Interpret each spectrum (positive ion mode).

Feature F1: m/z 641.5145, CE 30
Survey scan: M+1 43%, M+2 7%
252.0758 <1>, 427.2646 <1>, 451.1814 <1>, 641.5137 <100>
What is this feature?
Tentative composition C39H70NaO5+. This scan alone may not settle the call. Eluted at 6.8 min.

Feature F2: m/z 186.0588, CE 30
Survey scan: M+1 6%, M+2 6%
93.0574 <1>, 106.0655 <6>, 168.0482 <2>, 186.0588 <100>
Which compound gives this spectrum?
Tentative composition C8H12NO2S+. The call may need more than this one scan. Confidence 0.74. Eluted at 6.8 min.
Peak assignments: m/z 186.0588 precursor; m/z 168.0482 C8H10NOS+ loss of H2O; m/z 106.0655 C7H8N+ loss of CH4O2S; m/z 93.0574 C6H7N+•

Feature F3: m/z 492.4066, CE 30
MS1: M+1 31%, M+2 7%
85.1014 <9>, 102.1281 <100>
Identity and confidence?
Tentative composition C30H54NO4+. Confidence 0.81. Eluted at 6.8 min.
Peak assignments: m/z 85.1014 C6H13+

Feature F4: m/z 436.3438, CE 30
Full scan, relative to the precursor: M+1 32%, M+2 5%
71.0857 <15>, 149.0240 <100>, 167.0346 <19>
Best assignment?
Likely formula C26H42O4 ([M+NH4]+, ion C26H46NO4+). Likely class: Benzene and substituted derivatives. Confidence 0.93. Eluted at 6.8 min.
Peak assignments: m/z 167.0346 C8H7O4+; m/z 149.0240 C8H5O3+; m/z 71.0857 C5H11+
Structure candidates for C26H42O4 [M+NH4]+, most likely first: Dinonyl phthalate, CCCCCCCCCOC(=O)c1ccccc1C(=O)OCCCCCCCCC 11%; Octyl decyl phthalate, CCCCCCCCCCOC(=O)c1ccccc1C(=O)OCCCCCCCC 5%; 1-O-heptyl 2-O-undecyl benzene-1,2-dicarboxylate, CCCCCCCCCCCOC(=O)c1ccccc1C(=O)OCCCCCCC 4%; bis(2-ethylheptyl) benzene-1,2-dicarboxylate, CCCCCC(CC)COC(=O)c1ccccc1C(=O)OCC(CC)CCCCC 3%; none of these 77%

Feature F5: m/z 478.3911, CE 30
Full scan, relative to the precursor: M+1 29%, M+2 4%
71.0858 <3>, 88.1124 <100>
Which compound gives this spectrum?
Tentative composition C29H52NO4+. Confidence 0.81. Eluted at 6.8 min.
Peak assignments: m/z 88.1124 C5H14N+

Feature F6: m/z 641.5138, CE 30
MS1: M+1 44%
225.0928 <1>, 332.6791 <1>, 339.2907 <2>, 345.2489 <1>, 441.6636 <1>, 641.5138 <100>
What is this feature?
Tentative composition C39H70NaO5+. This scan alone may not settle the call. Eluted at 6.8 min.

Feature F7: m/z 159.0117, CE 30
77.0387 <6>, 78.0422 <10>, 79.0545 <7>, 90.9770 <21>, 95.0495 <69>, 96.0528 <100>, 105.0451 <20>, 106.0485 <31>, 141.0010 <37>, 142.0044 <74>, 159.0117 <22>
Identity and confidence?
Ion formula C6H7O3S+; adduct and structure open. Some main peaks are unassigned, so the spectrum may be mixed. The spectrum may be mixed. Eluted at 6.8 min.

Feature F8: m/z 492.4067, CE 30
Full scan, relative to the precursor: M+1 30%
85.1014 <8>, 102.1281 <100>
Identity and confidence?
Tentative composition C30H54NO4+. Confidence 0.81. Eluted at 6.8 min.
Peak assignments: m/z 85.1014 C6H13+

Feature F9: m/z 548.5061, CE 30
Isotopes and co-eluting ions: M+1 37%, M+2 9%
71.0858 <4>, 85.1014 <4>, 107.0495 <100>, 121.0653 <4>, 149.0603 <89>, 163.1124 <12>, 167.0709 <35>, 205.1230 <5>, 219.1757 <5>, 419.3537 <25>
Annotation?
[M+NH4]+ of C35H62O3; probably Irganox 1076, CCCCCCCCCCCCCCCCCCOC(=O)CCc1cc(C(C)(C)C)c(O)c(C(C)(C)C)c1 or a near isomer. Likely class: Fatty Acyls. Confidence 0.82. Eluted at 6.8 min.
Peak assignments: m/z 419.3537 C27H47O3+; m/z 219.1757 C15H23O+; m/z 205.1230 C13H17O2+; m/z 167.0709 C9H11O3+; m/z 163.1124 C11H15O+; m/z 149.0603 C9H9O2+; m/z 107.0495 C7H7O+; m/z 71.0858 C5H11+
Structure candidates for C35H62O3 [M+NH4]+, most likely first: Irganox 1076, CCCCCCCCCCCCCCCCCCOC(=O)CCc1cc(C(C)(C)C)c(O)c(C(C)(C)C)c1 82%; none of these 18%

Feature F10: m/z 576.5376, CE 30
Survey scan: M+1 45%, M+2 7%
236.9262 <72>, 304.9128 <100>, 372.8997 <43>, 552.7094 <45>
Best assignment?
Reads as inorganic or metal-containing ion. This scan alone may not settle the call. Confidence 0.78. Eluted at 6.9 min.

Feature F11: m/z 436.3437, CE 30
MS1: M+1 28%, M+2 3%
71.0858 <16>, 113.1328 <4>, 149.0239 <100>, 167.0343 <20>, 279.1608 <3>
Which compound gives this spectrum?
Likely formula C26H42O4 ([M+NH4]+, ion C26H46NO4+). Likely class: Benzene and substituted derivatives. Confidence 0.93. Eluted at 6.9 min.
Peak assignments: m/z 167.0343 C8H7O4+; m/z 149.0239 C8H5O3+; m/z 71.0858 C5H11+
Structure candidates for C26H42O4 [M+NH4]+, most likely first: Dinonyl phthalate, CCCCCCCCCOC(=O)c1ccccc1C(=O)OCCCCCCCCC 11%; Octyl decyl phthalate, CCCCCCCCCCOC(=O)c1ccccc1C(=O)OCCCCCCCC 5%; 1-O-heptyl 2-O-undecyl benzene-1,2-dicarboxylate, CCCCCCCCCCCOC(=O)c1ccccc1C(=O)OCCCCCCC 4%; bis(2-ethylheptyl) benzene-1,2-dicarboxylate, CCCCCC(CC)COC(=O)c1ccccc1C(=O)OCC(CC)CCCCC 3%; none of these 77%

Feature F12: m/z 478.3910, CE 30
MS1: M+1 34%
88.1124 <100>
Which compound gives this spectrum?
Tentative composition C29H52NO4+. Likely class: Steroids and steroid derivatives. Confidence 0.80. Eluted at 6.9 min.
Peak assignments: m/z 88.1124 C5H14N+

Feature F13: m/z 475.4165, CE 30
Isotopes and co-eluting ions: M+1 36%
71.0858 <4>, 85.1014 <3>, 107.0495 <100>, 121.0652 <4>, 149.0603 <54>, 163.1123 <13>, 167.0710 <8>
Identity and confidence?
[M+H]+ of C31H54O3; probably octadecyl 3-(3-tert-butyl-4-hydroxyphenyl)propanoate, CCCCCCCCCCCCCCCCCCOC(=O)CCc1ccc(O)c(C(C)(C)C)c1 or a near isomer. Likely class: Fatty Acyls. Confidence 0.71. Eluted at 6.9 min.
Peak assignments: m/z 167.0710 C9H11O3+; m/z 163.1123 C11H15O+; m/z 149.0603 C9H9O2+; m/z 107.0495 C7H7O+; m/z 71.0858 C5H11+
Structure candidates for C31H54O3 [M+H]+, most likely first: octadecyl 3-(3-tert-butyl-4-hydroxyphenyl)propanoate, CCCCCCCCCCCCCCCCCCOC(=O)CCc1ccc(O)c(C(C)(C)C)c1 71%; tetradecyl 3-(3,5-ditert-butyl-4-hydroxyphenyl)propanoate, CCCCCCCCCCCCCCOC(=O)CCc1cc(C(C)(C)C)c(O)c(C(C)(C)C)c1 4%; none of these 25%

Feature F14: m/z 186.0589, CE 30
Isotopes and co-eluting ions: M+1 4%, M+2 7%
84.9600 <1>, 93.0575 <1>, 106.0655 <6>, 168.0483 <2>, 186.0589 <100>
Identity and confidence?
Tentative composition C8H12NO2S+. The call may need more than this one scan. Confidence 0.78. Eluted at 6.9 min.
Peak assignments: m/z 186.0589 precursor; m/z 168.0483 C8H10NOS+ loss of H2O; m/z 106.0655 C7H8N+ loss of CH4O2S; m/z 93.0575 C6H7N+•

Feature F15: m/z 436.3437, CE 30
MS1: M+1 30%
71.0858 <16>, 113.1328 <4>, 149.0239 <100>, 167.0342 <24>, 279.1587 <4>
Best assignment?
Likely formula C26H42O4 ([M+NH4]+, ion C26H46NO4+). Likely class: Benzene and substituted derivatives. Confidence 0.93. Eluted at 6.9 min.
Peak assignments: m/z 167.0342 C8H7O4+; m/z 149.0239 C8H5O3+; m/z 113.1328 C8H17+; m/z 71.0858 C5H11+
Structure candidates for C26H42O4 [M+NH4]+, most likely first: Dinonyl phthalate, CCCCCCCCCOC(=O)c1ccccc1C(=O)OCCCCCCCCC 11%; Octyl decyl phthalate, CCCCCCCCCCOC(=O)c1ccccc1C(=O)OCCCCCCCC 5%; 1-O-heptyl 2-O-undecyl benzene-1,2-dicarboxylate, CCCCCCCCCCCOC(=O)c1ccccc1C(=O)OCCCCCCC 4%; bis(2-ethylheptyl) benzene-1,2-dicarboxylate, CCCCCC(CC)COC(=O)c1ccccc1C(=O)OCC(CC)CCCCC 3%; none of these 77%

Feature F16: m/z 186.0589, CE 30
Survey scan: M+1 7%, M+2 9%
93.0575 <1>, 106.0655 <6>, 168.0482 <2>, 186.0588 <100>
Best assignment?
Tentative composition C8H12NO2S+. The call may need more than this one scan. Confidence 0.84. Eluted at 6.9 min.
Peak assignments: m/z 186.0588 precursor; m/z 168.0482 C8H10NOS+ loss of H2O; m/z 106.0655 C7H8N+ loss of CH4O2S; m/z 93.0575 C6H7N+•

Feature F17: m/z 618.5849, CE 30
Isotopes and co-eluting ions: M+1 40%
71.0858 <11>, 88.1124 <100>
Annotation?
Tentative composition C40H76NO3+. This scan alone may not settle the call. Confidence 0.88. Eluted at 6.9 min.
Peak assignments: m/z 88.1124 C5H14N+; m/z 71.0858 C5H11+

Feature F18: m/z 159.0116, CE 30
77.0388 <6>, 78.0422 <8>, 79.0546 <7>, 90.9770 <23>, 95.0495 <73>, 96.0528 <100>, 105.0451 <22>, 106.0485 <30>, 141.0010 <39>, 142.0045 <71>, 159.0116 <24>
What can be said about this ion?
Ion formula C6H7O3S+; adduct and structure open. Some main peaks are unassigned, so the spectrum may be mixed. The spectrum may be mixed. Eluted at 6.9 min.

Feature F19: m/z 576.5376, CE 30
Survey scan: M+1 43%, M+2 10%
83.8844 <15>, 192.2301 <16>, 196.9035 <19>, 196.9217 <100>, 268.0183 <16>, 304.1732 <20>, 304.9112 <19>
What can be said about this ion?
Reads as inorganic or metal-containing ion. Confidence 0.65. Eluted at 6.9 min.

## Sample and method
Species: Homo sapiens
MS platform: Thermo Q Exactive Plus Orbitrap
Sample metadata: time: time point 8; method: CSH, positive mode; material: jejunum lumen supernatant; factor: Time point 8
Dataset: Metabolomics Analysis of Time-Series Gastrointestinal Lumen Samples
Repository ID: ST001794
